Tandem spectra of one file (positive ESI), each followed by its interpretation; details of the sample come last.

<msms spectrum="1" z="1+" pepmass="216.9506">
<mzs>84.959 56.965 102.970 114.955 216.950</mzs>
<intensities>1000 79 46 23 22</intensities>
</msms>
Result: Likely inorganic or metal-containing ion. Confidence 0.80. tR 0.8 min. Energy setting: 35.

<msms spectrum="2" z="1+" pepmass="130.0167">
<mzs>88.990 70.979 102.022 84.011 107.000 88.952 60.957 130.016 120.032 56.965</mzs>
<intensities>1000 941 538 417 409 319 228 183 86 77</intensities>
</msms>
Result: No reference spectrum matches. Formula: undetermined. Mass differences fit CO to 102.022, CH2O2 to 84.011. tR 0.8 min. Energy setting: 35.

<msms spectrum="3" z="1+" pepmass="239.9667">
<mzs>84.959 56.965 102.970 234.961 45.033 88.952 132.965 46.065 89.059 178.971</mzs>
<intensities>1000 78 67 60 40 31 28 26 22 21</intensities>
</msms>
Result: Likely inorganic or metal-containing ion. Confidence 0.80. tR 0.8 min. Energy setting: 35.

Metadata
Sample origin: Homo sapiens
Instrument: Thermo Orbitrap Fusion Lumos Tribrid
Run details: time: day 28 after CAR T infusion; treatment: CD19 CAR T cell therapy; clinical group: leukemia, short-term responder to CD19 CAR T therapy; material: bone marrow serum; method: reversed-phase positive; outcome: Short term responders
Data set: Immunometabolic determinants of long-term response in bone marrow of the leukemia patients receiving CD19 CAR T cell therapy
